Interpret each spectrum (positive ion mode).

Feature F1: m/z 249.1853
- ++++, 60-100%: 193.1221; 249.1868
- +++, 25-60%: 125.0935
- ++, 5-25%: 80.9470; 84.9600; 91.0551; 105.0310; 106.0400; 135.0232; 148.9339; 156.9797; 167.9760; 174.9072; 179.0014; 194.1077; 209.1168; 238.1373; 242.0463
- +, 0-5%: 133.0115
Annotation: Likely formula C16H24O2 ([M+H]+, ion C16H25O2+). tR 315 s.

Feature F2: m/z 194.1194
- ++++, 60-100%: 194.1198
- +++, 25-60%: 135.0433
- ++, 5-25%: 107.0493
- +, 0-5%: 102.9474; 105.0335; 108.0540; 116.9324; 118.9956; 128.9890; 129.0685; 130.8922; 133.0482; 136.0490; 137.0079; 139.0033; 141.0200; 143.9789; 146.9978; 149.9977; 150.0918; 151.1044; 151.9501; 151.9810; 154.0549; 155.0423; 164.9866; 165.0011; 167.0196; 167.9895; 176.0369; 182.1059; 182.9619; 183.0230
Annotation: Candidate ion formulas, none certain: C11H16NO2+ (score 0.12, explains 34%). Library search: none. tR 150 s.

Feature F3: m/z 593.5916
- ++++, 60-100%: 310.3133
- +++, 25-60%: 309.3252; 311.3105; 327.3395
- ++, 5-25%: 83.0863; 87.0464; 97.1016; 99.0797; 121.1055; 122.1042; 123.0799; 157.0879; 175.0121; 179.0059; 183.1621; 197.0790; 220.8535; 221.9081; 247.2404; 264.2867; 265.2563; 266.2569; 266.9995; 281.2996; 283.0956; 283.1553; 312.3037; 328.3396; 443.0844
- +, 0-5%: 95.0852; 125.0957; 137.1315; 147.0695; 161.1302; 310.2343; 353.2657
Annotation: Fragments with one fitting formula: 97.1016 C7H13+, 83.0863 C6H11+. No formula scored well. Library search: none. tR 552 s.

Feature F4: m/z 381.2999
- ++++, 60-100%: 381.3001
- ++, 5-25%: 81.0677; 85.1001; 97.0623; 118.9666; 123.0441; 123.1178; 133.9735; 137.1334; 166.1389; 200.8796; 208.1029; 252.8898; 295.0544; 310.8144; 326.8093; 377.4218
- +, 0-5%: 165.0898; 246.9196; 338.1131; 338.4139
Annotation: The ion is C21H42NaO4+. This ion alone may not settle the call. tR 446 s.

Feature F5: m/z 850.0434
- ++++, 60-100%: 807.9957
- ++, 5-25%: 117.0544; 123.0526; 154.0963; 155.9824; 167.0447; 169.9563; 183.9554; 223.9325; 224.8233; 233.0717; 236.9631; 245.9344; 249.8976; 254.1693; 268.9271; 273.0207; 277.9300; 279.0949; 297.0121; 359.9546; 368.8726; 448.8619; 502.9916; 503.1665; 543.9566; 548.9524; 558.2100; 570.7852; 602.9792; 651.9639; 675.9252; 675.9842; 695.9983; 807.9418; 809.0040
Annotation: Precursor loses C3H6 to 807.9957. Fragments with one fitting formula: 117.0544 C5H9O3+. No formula scored well. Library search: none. tR 253 s.

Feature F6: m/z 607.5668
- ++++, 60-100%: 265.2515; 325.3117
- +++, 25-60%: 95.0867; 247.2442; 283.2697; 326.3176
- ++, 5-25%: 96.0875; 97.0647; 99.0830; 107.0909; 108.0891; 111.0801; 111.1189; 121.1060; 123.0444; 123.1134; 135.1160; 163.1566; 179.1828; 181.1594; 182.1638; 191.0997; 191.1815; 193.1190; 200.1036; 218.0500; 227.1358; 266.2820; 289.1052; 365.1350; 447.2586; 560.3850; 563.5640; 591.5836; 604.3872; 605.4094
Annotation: The ion is C39H75O4+. Some main peaks are unassigned, so the spectrum may be mixed. tR 576 s.

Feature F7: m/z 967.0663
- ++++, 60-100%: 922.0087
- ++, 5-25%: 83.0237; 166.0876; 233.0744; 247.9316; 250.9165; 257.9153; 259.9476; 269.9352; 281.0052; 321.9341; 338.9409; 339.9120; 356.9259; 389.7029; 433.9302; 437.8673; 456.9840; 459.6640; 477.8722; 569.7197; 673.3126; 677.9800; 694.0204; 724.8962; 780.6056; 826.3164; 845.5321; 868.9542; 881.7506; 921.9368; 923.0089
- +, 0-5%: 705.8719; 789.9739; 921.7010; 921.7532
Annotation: Precursor loses C2H7N to 922.0087. Fragments with one fitting formula: 83.0237 C3H3N2O+. No formula scored well. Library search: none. tR 62 s.

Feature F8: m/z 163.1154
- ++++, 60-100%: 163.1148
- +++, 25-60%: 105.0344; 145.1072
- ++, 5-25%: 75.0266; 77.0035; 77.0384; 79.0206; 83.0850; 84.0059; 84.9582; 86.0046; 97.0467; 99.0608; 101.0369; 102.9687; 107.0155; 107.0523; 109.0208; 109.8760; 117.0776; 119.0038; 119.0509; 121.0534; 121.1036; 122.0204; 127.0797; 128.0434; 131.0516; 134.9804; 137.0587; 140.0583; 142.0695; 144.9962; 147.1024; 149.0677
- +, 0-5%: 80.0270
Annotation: Ion formula probably C8H19OS+. A better scan would help confirm this. tR 198 s.

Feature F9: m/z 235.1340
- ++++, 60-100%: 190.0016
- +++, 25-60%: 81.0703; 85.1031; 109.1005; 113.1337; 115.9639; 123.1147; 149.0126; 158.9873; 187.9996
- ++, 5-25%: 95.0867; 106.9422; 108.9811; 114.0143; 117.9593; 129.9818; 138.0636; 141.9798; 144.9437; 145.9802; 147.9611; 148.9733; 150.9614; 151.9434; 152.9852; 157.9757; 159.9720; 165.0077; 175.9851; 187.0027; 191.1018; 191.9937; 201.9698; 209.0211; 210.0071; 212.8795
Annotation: Fragments with one fitting formula: 113.1337 C8H17+, 95.0867 C7H11+, 81.0703 C6H9+. No formula scored well. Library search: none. tR 403 s.

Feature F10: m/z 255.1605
- ++++, 60-100%: 195.1395 [C12H19O2+ (C2H4O2 lost)]
- ++, 5-25%: 83.0224; 109.1003 [C8H13+]; 134.1072; 139.0823; 151.1135; 151.1513; 163.0788; 170.9634; 184.9881; 196.1189; 199.0972 [C10H15O4+ (C4H8 lost)]; 209.1532 [C13H21O2+ (CH2O2 lost)]; 237.1526; 238.1490; 255.1578 [precursor]
- +, 0-5%: 83.0861 [C6H11+]; 101.9923; 109.0828; 121.9891; 122.1034; 127.0579; 135.1185; 137.0097; 137.0997; 148.9025; 149.0085; 149.1393; 162.0481; 163.0175; 164.0438; 175.1448; 193.1608; 220.1381; 228.0490; 239.0443
Annotation: Ion formula probably C14H23O4+. Estimated probability 0.65. tR 230 s.

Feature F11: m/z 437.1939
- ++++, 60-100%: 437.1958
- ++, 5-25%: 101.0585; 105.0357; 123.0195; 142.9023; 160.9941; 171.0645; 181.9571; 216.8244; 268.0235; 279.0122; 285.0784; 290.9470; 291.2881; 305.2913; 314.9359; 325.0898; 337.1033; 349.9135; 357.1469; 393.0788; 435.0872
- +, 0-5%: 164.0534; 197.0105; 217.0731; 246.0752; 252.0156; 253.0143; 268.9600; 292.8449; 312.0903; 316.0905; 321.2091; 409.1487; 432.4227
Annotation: Ion formula probably C24H30NaO6+. A better scan would help confirm this. tR 270 s.

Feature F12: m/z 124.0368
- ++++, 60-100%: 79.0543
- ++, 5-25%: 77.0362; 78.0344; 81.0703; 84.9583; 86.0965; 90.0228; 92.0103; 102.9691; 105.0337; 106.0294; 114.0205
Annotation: No formula scored well. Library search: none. tR 180 s.

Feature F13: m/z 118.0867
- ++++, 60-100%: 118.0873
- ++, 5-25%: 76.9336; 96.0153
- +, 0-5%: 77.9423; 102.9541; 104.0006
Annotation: The ion is C5H12NO2+. tR 346 s.

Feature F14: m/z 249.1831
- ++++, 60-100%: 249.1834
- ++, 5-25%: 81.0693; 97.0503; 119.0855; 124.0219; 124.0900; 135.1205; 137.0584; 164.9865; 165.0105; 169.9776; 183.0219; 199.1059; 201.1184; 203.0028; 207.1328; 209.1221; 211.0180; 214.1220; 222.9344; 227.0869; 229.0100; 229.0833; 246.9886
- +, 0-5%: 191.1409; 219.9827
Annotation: Fragments with one fitting formula: 119.0855 C9H11+, 97.0503 C3H5N4+. No formula scored well. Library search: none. tR 271 s.

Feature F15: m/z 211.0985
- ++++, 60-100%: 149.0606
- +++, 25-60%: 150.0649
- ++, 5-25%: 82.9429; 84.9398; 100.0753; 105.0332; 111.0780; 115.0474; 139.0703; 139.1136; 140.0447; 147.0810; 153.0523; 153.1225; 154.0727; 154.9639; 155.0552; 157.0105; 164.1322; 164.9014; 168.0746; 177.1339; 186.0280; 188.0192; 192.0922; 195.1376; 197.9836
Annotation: Ion formula probably C11H15O4+. This spectrum alone may not be enough to confirm it. Some main peaks are unassigned, so the spectrum may be mixed. tR 375 s.

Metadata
Mass spectrometer: maXis
Run type: blank
Dataset: CMI - UVA Fecal Metabolomics 10.11.2018
